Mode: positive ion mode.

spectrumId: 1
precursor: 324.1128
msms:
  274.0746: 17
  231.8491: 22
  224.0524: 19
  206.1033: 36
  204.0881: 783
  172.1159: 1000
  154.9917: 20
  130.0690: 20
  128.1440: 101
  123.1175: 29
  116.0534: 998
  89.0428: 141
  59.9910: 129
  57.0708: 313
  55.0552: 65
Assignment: Low-mass fragments fit 128.1440 C8H18N+, 57.0708 C4H9+. Formula: undetermined. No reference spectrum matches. It comes off at 2049 s.

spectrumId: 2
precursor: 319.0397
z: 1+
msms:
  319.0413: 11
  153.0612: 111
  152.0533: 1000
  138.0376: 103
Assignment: Ion C15H15N2S3+, likely [M+H]+ of C15H14N2S3; structure open. Likely class: Benzothiazoles. It comes off at 2107 s.
Fragment ions: 319.0413 precursor; 153.0612 C8H11NS+•; 152.0533 C8H10NS+; 138.0376 C7H8NS+
Structure candidates for C15H14N2S3 [M+H]+, most likely first: CN(C)c1ccc(SSc2nc3ccccc3s2)cc1 (in silico) 0.16; something else 0.84

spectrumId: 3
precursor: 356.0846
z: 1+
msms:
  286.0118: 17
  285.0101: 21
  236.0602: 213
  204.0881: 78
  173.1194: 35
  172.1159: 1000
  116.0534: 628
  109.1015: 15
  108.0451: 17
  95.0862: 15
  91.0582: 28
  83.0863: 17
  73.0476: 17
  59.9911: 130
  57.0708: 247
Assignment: Low-mass fragments fit 57.0708 C4H9+. Candidate ion formulas, none certain: C12H22NO7S2+, score 0.20. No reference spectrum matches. It comes off at 2134 s.

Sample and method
Source given for the study: environmental samples
Method: hydroxyl derivatization
Project: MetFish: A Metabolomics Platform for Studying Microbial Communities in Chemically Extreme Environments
